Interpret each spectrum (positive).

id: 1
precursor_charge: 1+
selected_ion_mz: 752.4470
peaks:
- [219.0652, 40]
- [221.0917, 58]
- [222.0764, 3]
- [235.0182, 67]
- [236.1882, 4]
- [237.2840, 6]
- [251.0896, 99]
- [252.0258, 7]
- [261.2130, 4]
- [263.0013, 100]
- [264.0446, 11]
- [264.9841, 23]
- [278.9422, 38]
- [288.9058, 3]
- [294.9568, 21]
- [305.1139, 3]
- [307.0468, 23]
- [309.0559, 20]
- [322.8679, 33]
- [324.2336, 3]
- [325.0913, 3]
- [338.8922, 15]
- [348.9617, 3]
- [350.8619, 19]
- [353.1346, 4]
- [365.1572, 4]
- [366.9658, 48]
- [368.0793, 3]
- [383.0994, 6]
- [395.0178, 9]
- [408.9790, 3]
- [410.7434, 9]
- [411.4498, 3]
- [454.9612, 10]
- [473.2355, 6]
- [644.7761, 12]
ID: Tentative formulas, best first: C38H68NNaO10P+ (78% of fragment height). Top candidate: [M+Na]+ of C38H68NO10P. If C38H68NNaO10P+: assigned ions: 251.0896 C11H16NaO5+, 221.0917 C7H19NaO4P+, 219.0652 C12H11O4+. Retention time: 101.5 min. Energy setting: 35.

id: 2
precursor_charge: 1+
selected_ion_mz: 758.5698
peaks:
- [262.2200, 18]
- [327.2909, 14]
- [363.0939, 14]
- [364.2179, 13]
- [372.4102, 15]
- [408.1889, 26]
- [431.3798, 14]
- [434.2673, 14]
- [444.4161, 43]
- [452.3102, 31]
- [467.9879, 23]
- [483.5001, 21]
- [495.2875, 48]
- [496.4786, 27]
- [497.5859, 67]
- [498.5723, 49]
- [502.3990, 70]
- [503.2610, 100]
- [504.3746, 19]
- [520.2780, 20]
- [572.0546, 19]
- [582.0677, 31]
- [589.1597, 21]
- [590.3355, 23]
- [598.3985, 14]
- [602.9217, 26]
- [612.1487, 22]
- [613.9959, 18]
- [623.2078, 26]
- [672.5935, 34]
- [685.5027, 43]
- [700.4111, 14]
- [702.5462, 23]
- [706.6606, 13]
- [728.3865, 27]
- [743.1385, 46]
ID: Tentative composition C42H81NO8P+. Retention time: 101.7 min. Energy setting: 35.

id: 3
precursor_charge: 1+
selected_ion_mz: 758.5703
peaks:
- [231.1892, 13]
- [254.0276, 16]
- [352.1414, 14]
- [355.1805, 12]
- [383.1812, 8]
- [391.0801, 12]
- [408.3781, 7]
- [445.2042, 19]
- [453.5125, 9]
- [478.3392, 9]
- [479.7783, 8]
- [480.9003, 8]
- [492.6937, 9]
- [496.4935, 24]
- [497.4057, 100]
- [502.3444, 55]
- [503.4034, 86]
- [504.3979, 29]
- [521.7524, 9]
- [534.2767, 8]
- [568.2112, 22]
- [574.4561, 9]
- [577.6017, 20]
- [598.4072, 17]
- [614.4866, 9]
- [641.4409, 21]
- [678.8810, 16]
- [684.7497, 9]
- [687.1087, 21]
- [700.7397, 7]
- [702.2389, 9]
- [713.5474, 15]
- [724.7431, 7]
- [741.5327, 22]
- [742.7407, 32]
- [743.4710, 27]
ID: Tentative composition C42H81NO8P+. This scan alone may not settle the call. Retention time: 101.7 min. Energy setting: 35.

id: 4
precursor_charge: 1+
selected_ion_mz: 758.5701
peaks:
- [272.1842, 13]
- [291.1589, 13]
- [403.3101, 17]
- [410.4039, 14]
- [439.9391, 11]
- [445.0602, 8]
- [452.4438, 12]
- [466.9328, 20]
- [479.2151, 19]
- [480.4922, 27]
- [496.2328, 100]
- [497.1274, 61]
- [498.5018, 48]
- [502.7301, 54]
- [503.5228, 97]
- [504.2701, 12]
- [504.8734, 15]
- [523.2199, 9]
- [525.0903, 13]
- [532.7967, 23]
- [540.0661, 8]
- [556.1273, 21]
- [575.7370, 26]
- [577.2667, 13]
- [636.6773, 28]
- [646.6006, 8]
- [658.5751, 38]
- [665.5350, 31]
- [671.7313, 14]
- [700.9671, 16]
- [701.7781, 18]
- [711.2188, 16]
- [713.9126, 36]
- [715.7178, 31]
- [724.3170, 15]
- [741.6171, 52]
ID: Tentative composition C42H81NO8P+. Much of the strong signal is not assigned to this ion. Retention time: 101.7 min. Energy setting: 35.

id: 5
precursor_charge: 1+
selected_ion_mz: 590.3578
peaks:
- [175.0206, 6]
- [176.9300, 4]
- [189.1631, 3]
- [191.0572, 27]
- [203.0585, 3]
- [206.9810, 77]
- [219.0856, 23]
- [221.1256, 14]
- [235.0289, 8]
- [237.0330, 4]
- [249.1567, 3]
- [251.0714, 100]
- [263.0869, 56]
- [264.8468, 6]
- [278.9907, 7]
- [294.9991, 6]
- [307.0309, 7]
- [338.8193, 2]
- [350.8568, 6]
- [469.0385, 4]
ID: Tentative formulas, best first: C31H54NNaO6P+ (85% of fragment height). Retention time: 102.6 min. Energy setting: 35.

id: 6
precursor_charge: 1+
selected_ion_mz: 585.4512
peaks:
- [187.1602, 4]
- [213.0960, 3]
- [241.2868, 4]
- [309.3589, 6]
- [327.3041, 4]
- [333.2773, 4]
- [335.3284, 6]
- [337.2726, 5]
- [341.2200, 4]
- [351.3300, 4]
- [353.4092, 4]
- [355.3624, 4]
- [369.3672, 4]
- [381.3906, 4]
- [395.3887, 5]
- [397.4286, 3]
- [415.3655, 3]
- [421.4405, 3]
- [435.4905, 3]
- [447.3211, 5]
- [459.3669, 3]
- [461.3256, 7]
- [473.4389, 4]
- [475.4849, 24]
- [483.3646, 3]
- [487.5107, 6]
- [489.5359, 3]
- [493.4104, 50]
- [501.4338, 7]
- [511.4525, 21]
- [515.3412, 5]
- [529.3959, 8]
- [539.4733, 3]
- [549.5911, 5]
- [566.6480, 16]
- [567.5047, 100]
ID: Tentative composition C37H61O5+. Much of the strong signal is not assigned to this ion. Retention time: 104.4 min. Energy setting: 35.

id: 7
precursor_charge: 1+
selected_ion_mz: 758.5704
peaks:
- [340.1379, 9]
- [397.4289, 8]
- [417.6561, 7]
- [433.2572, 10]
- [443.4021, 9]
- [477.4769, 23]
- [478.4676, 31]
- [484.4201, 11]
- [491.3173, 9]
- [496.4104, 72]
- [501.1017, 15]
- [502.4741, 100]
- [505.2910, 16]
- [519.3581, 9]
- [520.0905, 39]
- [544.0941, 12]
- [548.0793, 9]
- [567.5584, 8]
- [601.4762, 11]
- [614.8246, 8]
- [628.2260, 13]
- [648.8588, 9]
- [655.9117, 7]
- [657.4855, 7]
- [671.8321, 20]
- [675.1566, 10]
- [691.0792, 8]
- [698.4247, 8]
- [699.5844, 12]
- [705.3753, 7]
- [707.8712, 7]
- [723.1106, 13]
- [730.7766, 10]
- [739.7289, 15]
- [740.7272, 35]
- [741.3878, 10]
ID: Tentative composition C42H81NO8P+. Retention time: 104.6 min. Energy setting: 35.

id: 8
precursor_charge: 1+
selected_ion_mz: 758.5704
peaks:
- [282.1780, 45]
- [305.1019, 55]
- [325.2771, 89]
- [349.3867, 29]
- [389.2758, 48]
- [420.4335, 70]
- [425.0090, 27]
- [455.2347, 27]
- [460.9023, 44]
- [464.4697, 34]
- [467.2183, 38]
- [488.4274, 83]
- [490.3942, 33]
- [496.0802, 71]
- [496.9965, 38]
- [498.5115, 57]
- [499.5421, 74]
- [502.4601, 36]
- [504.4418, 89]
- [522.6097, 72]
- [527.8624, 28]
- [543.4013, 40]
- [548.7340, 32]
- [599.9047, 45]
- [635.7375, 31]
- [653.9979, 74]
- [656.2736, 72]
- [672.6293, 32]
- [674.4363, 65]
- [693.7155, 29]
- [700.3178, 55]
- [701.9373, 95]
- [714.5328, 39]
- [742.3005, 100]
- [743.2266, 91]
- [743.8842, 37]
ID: Tentative composition C42H81NO8P+. Much of the strong signal is not assigned to this ion. Retention time: 104.9 min. Energy setting: 35.

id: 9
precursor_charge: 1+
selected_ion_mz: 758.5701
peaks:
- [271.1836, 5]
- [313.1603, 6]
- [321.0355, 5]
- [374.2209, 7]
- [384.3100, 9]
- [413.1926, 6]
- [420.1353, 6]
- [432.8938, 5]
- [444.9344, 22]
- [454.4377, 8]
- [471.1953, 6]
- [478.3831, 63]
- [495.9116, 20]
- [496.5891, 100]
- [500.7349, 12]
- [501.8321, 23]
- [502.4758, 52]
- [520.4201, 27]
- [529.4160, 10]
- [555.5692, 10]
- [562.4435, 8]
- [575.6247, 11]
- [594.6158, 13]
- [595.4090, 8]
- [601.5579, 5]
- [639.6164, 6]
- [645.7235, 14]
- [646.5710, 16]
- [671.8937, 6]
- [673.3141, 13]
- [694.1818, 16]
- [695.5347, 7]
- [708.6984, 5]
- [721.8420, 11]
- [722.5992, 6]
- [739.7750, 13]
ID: Tentative composition C42H81NO8P+. Retention time: 105.0 min. Energy setting: 35.

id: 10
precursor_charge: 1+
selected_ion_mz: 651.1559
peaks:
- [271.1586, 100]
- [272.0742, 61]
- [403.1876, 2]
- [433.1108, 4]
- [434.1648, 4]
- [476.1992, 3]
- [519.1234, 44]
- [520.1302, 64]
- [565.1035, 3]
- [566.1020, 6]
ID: Tentative formulas, best first: C37H26F3N2O4S+ (97% of fragment height). Retention time: 105.1 min. Energy setting: 35.

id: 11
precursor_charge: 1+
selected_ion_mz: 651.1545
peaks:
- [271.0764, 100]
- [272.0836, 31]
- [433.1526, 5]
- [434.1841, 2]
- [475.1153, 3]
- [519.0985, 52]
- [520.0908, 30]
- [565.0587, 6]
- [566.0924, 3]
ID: Tentative formulas, best first: C23H32N4O16P+ (95% of fragment height). Retention time: 105.1 min. Energy setting: 35.

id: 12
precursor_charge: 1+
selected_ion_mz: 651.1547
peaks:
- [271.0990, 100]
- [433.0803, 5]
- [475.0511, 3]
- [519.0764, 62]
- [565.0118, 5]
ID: Tentative formulas, best first: C23H32N4O16P+ (92% of fragment height). Retention time: 105.1 min. Energy setting: 35.

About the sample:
Listed for the study as a whole: Petroselinum crispum, blank sample
Acquired on: LTQ-FT (Thermo Fisher Scientific)
Run details: organism: Petroselinum crispum; tissue: shoot; treatment: greenhouse grown, 34S labeled
Study: LC-MS analysis of parsley
Repository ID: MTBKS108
